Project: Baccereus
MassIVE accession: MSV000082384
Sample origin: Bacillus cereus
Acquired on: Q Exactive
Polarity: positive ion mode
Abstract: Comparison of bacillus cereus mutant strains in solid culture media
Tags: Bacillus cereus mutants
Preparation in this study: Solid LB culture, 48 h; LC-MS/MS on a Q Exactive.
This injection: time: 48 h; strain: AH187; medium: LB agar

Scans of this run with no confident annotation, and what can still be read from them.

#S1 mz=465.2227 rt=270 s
strong (>30%): 465.2228 [C19H39NaO9P+ precursor] 195.0030 [C3H9NaO6P+] 271.2267 [C16H31O3+ (loss of C3H8NaO6P)] 176.9925 [C3H7NaO5P+]
medium (5-30%): 373.1759 [C16H31NaO6P+ (loss of C3H8O3)] 447.2115 [C19H37NaO8P+ (loss of H2O)] 269.0399 [C6H15NaO8P+ (loss of C13H24O)] 97.1013 [C7H13+] 109.1012 [C8H13+] 95.0857 [C7H11+]
weak (<5%): 391.1848 [C16H33NaO7P+ (loss of C3H6O2)] 83.0857 [C6H11+] 123.1168 [C9H15+] 81.0702 [C6H9+] 311.2195 85.1014 115.0365 184.0736 215.2008
Annotation: Ion C19H39NaO9P+, likely [M+Na]+ of C19H39O9P; structure open. Likely class: Glycerophospholipids. Confidence 0.99.

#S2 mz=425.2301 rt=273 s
strong (>30%): 271.2267 [C16H31O3+ (loss of C3H7O5P)] 155.0105 [C3H8O5P+]
medium (5-30%): 98.9842 [H4O4P+] 97.1013 [C7H13+] 83.0857 [C6H11+] 407.2193 [C19H36O7P+ (loss of H2O)] 123.1168 [C9H15+] 109.1012 [C8H13+] 95.0856 [C7H11+] 81.0701 [C6H9+] 85.1013 [C6H13+]
weak (<5%): 136.9997 [C3H6O4P+] 197.1911 215.2008 351.1928 179.1796
Annotation: Best ion formula, uncertain: C19H38O8P+. Likely class: Glycerophospholipids. Confidence 0.87.

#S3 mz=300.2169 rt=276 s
strong (>30%): 90.0550 [C3H8NO2+] 95.0856 [C7H11+] 254.2115 [C15H28NO2+ (loss of CH2O2)] 151.1483 [C11H19+ (loss of C5H11NO4)] 300.2171 [C16H30NO4+ precursor]
medium (5-30%): 109.1013 [C8H13+ (loss of C8H17NO4)] 81.0701 [C6H9+] 282.2065 [C16H28NO3+ (loss of H2O)] 169.1590 [C11H21O+ (loss of C5H9NO3)] 83.0857 [C6H11+] 175.1481 [C13H19+ (loss of C3H11NO4)] 119.0859 [C9H11+ (loss of C7H19NO4)] 193.1592 [C13H21O+ (loss of C3H9NO3)]
weak (<5%): 105.0698 236.2018 147.1165 133.1016 97.1012 88.0394 111.1169 109.0642 93.0701 121.1008 107.0856 135.1168 91.0541 181.1288 99.0802
Annotation: Tentatively the lipid FA 13:1;O amide of alanine (C16H29NO4, [M+H]+). Confidence 0.62.

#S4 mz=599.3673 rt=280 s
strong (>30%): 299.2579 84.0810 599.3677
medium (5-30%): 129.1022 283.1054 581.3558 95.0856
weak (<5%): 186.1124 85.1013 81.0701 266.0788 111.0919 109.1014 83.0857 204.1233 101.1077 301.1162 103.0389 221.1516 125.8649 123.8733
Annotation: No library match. No confident formula. Small ions: 129.1022 C6H13N2O+, 95.0856 C7H11+, 84.0810 C5H10N+. Commonly read as 84.0810 (lysine or pipecolate immonium), though other structures fit.

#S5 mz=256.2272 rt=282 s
strong (>30%): 81.0701 [C6H9+ (loss of C9H21NO2)] 95.0857 [C7H11+ (loss of C8H19NO2)] 147.1169 109.1014 [C8H13+ (loss of C7H17NO2)] 107.0856 [C8H11+ (loss of C7H19NO2)] 119.0859 [C9H11+ (loss of C6H19NO2)] 105.0700 [C8H9+ (loss of C7H21NO2)] 123.1169 [C9H15+ (loss of C6H15NO2)] 121.1011 [C9H13+ (loss of C6H17NO2)]
medium (5-30%): 133.1013 [C10H13+ (loss of C5H17NO2)] 93.0700 [C7H9+ (loss of C8H21NO2)] 135.1170 [C10H15+ (loss of C5H15NO2)] 203.1808 153.1278 [C10H17O+ (loss of C5H13NO)] 161.1326 [C12H17+ (loss of C3H13NO2)] 83.0858 [C6H11+ (loss of C9H19NO2)] 232.9268 149.1323 163.1495
weak (<5%): 79.0545 [C6H7+ (loss of C9H23NO2)] 111.1169 [C8H15+ (loss of C7H15NO2)] 221.1904 [C15H25O+ (loss of H2O + NH3)] 139.1122 [C9H15O+ (loss of C6H15NO)] 109.0653 [C7H9O+ (loss of C8H21NO)] 125.0964 [C8H13O+ (loss of C7H17NO)] 84.9599 99.0808 95.0203 235.9627 91.0540
Annotation: Ion C15H30NO2+, likely [M+NH4]+ of C15H26O2; structure open. Confidence 0.87.

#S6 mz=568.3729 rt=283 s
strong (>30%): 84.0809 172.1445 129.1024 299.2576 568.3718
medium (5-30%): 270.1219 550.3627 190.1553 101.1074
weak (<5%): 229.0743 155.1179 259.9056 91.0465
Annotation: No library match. Tentative formulas, best first: C28H50N5O7+ 0.17. Small ions: 172.1445 C8H18N3O+, 129.1024 C6H13N2O+, 101.1074 C5H13N2+, 84.0809 C5H10N+. Commonly read as 84.0809 (lysine or pipecolate immonium), though other structures fit.

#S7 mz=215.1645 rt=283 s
strong (>30%): 95.0856 [C7H11+ (loss of C5H12O3)] 81.0701 [C6H9+ (loss of C6H14O3)] 137.1326 [C10H17+ (loss of C2H6O3)] 155.1432 [C10H19O+ (loss of C2H4O2)]
medium (5-30%): 161.1323 [C12H17+ (loss of 3 H2O)] 187.1238
weak (<5%): 83.0859 91.0543 169.1336 109.1015 179.1432 119.0859 86.0965 135.1168 176.9392 133.1009
Annotation: Ion C12H23O3+, likely [M+H]+ of C12H22O3; structure open. Confidence 0.96.

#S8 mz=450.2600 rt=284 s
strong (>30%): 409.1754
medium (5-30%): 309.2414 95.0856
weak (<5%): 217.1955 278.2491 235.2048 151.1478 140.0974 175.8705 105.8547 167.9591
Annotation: Composition C21H41NO7P+; not identified further. Much of the strong signal is not assigned to this ion.

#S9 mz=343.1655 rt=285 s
strong (>30%): 132.0444 [C8H6NO+]
medium (5-30%): 265.2715 297.1235 [C17H17N2O3+ (loss of C2H6O)] 251.0824 178.0866 [C10H12NO2+ (loss of C9H11NO2)] 150.0552 [C8H8NO2+ (loss of C11H15NO2)] 325.2928
weak (<5%): 266.2568 307.2820 269.0909 225.1023 216.9740 115.0683 176.9520 95.0283 88.8650
Annotation: Tentatively CCOC(=O)Nc1ccccc1Cc1ccccc1NC(=O)OCC or a related isomer (C19H22N2O4, [M+H]+). Likely class: Benzene and substituted derivatives. Confidence 0.52.
Candidates for C19H22N2O4 [M+H]+, with the chance of each: CCOC(=O)Nc1ccccc1Cc1ccccc1NC(=O)OCC 32% | CCOC(=O)Nc1ccc(Cc2ccc(NC(=O)OCC)cc2)cc1 26% | CCOC(=O)Nc1ccc(Cc2ccccc2NC(=O)OCC)cc1 6% | something else 36%

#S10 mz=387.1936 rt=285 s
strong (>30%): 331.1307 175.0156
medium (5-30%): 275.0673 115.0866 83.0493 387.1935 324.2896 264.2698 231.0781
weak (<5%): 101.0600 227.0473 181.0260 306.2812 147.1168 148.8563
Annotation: Best ion formula, uncertain: C21H27N2O5+. A better scan would help confirm this.

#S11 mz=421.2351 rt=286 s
strong (>30%): 155.0106 [C3H8O5P+] 136.9998 [C3H6O4P+] 285.2424 [C17H33O3+ (loss of C3H5O4P)] 421.2349 [C20H38O7P+ precursor] 98.9843 [H4O4P+]
medium (5-30%): 95.0856 [C7H11+] 81.0702 [C6H9+] 193.0260 [C6H10O5P+] 211.0372 [C6H12O6P+] 97.1013 [C7H13+] 109.1014 [C8H13+] 83.0857 [C6H11+]
weak (<5%): 85.1013 [C6H13+] 111.1167 123.1168 414.6815 137.1331 135.1687 356.2322
Annotation: Likely the lipid LPG 14:0 (C20H41O9P, [M+H-2H2O]+). Confidence 0.75.

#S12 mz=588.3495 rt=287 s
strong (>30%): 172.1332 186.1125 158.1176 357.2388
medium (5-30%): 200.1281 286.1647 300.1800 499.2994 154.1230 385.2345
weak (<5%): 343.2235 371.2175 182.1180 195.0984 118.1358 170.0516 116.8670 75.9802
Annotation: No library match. Tentative formulas, best first: C28H50N3O10+ 0.22. Small ions: 172.1332 C9H18NO2+, 158.1176 C8H16NO2+, 154.1230 C9H16NO+.

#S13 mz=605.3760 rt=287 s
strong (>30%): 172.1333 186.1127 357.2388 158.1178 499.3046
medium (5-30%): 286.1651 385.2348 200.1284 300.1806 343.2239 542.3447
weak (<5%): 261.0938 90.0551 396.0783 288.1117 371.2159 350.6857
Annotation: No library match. No confident formula. Small ions: 172.1333 C9H18NO2+, 158.1178 C8H16NO2+.

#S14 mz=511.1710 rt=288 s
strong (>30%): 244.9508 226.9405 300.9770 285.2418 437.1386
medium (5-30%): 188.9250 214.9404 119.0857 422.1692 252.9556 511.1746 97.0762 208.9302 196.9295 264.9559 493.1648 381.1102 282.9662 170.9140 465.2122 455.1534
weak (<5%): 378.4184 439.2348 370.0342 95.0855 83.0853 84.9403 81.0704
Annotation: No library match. No confident formula. Small ions: 119.0857 C9H11+, 97.0762 C5H9N2+.

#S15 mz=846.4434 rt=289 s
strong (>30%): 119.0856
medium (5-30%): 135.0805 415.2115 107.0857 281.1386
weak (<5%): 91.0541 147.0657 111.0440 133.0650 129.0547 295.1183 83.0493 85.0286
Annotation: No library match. No confident formula. Small ions: 135.0805 C9H11O+, 119.0856 C9H11+, 107.0857 C8H11+.
